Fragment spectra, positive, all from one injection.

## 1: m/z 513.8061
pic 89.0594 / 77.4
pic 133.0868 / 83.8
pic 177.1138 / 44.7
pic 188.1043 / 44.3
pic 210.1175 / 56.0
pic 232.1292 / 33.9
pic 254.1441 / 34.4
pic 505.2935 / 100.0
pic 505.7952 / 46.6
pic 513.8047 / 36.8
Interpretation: Small ions: 89.0594 C4H9O2+. Eluted at 3.6 min.

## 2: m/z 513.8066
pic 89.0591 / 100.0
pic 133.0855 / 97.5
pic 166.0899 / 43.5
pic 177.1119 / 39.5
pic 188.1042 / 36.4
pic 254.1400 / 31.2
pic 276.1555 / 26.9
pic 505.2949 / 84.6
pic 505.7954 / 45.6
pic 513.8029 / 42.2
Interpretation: Small ions: 89.0591 C4H9O2+. Eluted at 3.6 min.

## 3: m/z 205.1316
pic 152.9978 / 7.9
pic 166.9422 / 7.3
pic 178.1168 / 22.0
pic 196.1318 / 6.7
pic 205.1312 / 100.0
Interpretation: Tentative composition C10H18N2NaO+. A better scan would help confirm this. Eluted at 3.5 min.

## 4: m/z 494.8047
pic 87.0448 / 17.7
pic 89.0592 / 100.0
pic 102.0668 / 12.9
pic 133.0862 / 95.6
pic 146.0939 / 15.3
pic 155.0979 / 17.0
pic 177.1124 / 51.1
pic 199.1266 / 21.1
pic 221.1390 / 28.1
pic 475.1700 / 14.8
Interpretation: Small ions: 89.0592 C4H9O2+, 87.0448 C4H7O2+. Eluted at 3.6 min.

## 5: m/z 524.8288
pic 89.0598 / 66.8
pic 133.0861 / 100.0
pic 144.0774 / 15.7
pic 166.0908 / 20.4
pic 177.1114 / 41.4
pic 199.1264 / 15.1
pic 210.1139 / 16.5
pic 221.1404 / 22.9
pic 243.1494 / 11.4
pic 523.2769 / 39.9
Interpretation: Small ions: 89.0598 C4H9O2+. Eluted at 3.6 min.

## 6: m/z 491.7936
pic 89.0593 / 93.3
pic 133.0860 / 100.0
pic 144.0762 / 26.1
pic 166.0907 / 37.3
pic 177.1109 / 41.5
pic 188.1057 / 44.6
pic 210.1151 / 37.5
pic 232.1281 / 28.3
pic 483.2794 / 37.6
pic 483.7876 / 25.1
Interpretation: Small ions: 144.0762 C5H10N3O2+, 89.0593 C4H9O2+. Eluted at 3.6 min.

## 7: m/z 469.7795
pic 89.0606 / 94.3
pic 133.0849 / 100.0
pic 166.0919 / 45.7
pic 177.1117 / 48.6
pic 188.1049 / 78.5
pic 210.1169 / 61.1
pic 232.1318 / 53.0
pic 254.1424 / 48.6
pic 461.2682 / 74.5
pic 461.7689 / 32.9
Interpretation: Small ions: 89.0606 C4H9O2+. Eluted at 3.5 min.

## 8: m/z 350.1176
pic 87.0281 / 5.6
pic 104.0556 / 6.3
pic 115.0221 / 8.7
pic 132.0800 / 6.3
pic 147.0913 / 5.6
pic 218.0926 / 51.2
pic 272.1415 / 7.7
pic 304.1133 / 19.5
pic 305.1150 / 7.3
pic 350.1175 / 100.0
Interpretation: Tentative composition C16H20N3O4S+. Possibly formed in the source. (p = 0.86). Eluted at 3.5 min.
Peaks:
- 115.0221 C5H7OS+
- 132.0800 C9H10N+
- 147.0913 C9H11N2+
- 218.0926 C11H12N3O2+
- 304.1133 C15H18N3O2S+
- 350.1175 C16H20N3O4S+ precursor

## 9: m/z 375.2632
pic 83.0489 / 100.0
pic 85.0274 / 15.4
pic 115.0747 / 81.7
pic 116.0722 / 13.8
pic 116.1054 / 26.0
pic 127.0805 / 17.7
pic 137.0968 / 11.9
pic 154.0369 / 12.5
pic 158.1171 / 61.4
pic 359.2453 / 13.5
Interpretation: Ranked ion formulas (unconfirmed): C22H35N2O3+ (55% of fragment height). Small ions: 137.0968 C9H13O+. Eluted at 3.5 min.

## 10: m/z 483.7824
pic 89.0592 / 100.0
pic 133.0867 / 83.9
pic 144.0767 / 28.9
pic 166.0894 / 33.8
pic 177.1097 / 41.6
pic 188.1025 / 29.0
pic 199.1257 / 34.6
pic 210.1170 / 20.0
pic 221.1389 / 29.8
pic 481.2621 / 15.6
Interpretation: Small ions: 89.0592 C4H9O2+. Eluted at 3.6 min.

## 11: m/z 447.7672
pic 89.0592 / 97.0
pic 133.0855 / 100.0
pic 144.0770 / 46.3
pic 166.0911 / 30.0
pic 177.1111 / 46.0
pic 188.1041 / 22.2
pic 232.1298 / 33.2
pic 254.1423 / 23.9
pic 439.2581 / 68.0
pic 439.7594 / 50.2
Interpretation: Small ions: 89.0592 C4H9O2+. Eluted at 3.5 min.

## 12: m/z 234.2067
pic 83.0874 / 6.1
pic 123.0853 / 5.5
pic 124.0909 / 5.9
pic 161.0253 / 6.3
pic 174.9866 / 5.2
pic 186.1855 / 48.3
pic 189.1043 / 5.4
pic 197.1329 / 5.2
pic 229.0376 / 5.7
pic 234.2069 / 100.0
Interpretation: Tentative composition C12H28NO3+. (p = 0.76). Eluted at 3.6 min.
Peaks:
- 186.1855 C11H24NO+
- 234.2069 C12H28NO3+ precursor
Candidates, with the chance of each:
- N,N-bis(2-hydroxyethyl)octan-1-amine oxide, CCCCCCCC[N+]([O-])(CCO)CCO as [M+H]+ (14%)
- hexyl-hydroxy-(4-hydroxybutyl)-(2-hydroxyethyl)azanium, CCCCCC[N+](O)(CCO)CCCCO as [M]+ (4%)
- other (82%)

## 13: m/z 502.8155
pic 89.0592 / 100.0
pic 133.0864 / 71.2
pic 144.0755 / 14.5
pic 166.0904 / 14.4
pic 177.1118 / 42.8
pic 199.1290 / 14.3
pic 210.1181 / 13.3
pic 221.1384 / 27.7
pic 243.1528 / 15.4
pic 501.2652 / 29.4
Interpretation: Small ions: 89.0592 C4H9O2+. Eluted at 3.6 min.

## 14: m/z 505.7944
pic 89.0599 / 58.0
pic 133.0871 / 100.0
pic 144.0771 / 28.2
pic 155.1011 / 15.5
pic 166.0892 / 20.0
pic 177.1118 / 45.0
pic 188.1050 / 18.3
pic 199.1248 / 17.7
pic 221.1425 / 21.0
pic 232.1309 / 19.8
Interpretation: Small ions: 89.0599 C4H9O2+. Eluted at 3.6 min.

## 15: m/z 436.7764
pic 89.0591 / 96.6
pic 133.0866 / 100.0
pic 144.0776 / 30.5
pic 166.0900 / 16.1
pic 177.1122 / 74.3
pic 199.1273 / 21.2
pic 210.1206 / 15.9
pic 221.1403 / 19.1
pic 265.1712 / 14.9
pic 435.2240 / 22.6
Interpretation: Small ions: 89.0591 C4H9O2+. Eluted at 3.5 min.

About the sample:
Source: Homo sapiens
Instrument: maXis impact HD
Sample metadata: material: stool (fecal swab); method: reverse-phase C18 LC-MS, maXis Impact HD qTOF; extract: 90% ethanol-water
Dataset: American Gut Phase 1 - Metabolomics
Tags: human, stool, fecal, metabolome
Repository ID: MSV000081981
